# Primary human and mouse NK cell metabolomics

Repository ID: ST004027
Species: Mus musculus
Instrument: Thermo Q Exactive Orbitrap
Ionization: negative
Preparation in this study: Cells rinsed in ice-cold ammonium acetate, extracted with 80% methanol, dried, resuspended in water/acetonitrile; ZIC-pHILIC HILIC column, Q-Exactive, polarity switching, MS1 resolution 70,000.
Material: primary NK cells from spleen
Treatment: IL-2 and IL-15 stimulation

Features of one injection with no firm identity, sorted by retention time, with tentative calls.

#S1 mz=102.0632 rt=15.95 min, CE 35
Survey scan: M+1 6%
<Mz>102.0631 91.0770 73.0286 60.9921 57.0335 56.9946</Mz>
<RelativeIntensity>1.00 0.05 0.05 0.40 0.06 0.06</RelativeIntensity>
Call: No annotation.

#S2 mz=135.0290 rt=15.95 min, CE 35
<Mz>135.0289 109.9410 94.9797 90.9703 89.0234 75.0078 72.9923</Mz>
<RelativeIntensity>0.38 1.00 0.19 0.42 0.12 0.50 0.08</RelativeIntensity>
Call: Precursor loses C2H4O2 to 75.0078. Low-mass fragments fit 89.0234 C3H5O3-, 75.0078 C2H3O3-, 72.9923 C2HO3-. The spectrum may be mixed.

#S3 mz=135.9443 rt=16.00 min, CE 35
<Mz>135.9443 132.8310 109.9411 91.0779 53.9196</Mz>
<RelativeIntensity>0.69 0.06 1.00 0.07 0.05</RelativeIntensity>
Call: Likely inorganic or metal-containing ion. Confidence 0.65.

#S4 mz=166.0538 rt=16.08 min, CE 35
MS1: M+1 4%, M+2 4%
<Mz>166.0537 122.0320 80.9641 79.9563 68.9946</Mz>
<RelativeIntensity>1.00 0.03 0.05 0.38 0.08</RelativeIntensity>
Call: Ranked ion formulas (unconfirmed): C5H12NO3S- (61% of fragment height). The first would be C5H13NO3S as [M-H]-.

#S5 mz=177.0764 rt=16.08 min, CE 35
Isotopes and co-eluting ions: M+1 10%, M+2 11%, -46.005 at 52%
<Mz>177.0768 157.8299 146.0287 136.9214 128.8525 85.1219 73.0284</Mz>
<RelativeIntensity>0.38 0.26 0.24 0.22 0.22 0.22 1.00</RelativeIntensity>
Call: Low-mass fragments fit 73.0284 C3H5O2-. Ranked ion formulas (unconfirmed): C7H13O5- (29% of fragment height).

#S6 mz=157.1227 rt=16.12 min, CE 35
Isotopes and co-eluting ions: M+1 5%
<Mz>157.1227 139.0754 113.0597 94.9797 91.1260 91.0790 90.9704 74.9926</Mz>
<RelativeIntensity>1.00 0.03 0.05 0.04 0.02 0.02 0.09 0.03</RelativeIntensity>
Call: Best ion formula, uncertain: C9H17O2-. This scan alone may not settle the call.

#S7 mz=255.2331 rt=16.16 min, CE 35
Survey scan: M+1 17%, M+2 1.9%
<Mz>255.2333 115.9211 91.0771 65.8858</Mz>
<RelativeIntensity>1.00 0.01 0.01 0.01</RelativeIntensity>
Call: Best ion formula, uncertain: C16H31O2-.

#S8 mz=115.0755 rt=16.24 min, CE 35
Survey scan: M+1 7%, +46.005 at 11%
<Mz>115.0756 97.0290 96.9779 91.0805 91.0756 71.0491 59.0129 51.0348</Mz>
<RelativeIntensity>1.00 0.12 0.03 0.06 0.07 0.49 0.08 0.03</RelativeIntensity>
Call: Precursor loses C4H8 to 59.0129. Ranked ion formulas (unconfirmed): C6H11O2- (57% of fragment height). The first would be C6H12O2 as [M-H]-. Assuming C6H11O2-: peaks explained: 71.0491 C4H7O-, 59.0129 C2H3O2-.

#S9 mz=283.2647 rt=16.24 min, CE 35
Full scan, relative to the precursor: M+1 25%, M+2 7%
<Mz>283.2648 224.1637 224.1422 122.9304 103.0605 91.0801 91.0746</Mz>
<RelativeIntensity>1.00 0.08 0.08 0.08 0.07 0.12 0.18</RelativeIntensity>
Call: Best ion formula, uncertain: C18H35O2-.

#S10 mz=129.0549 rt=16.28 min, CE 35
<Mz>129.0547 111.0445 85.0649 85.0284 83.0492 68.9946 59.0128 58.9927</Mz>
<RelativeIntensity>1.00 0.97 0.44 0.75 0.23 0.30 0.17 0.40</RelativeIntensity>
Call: Best ion formula, uncertain: C6H9O3-. Confidence 0.77. The spectrum may be mixed.
Peak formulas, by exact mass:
  129.0547 C6H9O3- (precursor)
  111.0445 C6H7O2-
  85.0649 C5H9O-
  85.0284 C4H5O2-
  83.0492 C5H7O-
  59.0128 C2H3O2-

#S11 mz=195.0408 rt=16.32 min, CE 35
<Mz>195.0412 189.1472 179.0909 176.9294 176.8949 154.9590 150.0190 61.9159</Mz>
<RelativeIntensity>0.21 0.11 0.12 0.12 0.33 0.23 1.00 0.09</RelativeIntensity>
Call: Best ion formula, uncertain: C8H7N2O4-. Confidence 0.66. The spectrum may be mixed.
Peak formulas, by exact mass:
  195.0412 C8H7N2O4- (precursor)
  150.0190 C7H4NO3-

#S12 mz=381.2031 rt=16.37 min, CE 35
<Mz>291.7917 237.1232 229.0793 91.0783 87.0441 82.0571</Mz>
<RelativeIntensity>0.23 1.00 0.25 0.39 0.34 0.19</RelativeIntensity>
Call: Low-mass fragments fit 91.0783 C4H11O2-, 87.0441 C4H7O2-.

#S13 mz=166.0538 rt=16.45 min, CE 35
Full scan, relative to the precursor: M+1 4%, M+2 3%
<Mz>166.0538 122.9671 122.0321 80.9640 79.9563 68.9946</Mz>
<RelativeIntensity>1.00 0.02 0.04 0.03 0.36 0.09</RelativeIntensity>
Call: Ranked ion formulas (unconfirmed): C5H12NO3S- (48% of fragment height). The first would be C5H13NO3S as [M-H]-.

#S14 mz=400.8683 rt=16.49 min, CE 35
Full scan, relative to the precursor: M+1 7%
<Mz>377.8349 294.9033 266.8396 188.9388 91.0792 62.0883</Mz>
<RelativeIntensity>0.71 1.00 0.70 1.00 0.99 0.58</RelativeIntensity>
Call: Likely inorganic or metal-containing ion. Confidence 0.65.

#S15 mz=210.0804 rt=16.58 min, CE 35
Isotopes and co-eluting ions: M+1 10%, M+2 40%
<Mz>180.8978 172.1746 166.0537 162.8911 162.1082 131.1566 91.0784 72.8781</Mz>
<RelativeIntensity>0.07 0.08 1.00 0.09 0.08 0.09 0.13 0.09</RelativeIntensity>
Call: Low-mass fragments fit 91.0784 C4H11O2-. Ranked ion formulas (unconfirmed): C7H16NO4S- (44% of fragment height).

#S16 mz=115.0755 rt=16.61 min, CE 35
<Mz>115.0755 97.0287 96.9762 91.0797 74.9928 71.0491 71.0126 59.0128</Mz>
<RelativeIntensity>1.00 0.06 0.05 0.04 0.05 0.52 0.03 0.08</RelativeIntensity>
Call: Ranked ion formulas (unconfirmed): C6H11O2- (57% of fragment height). The first would be C6H12O2 as [M-H]-. Assuming C6H11O2-: fragments: 71.0491 C4H7O-, 71.0126 C3H3O2-, 59.0128 C2H3O2-. The spectrum may be mixed.
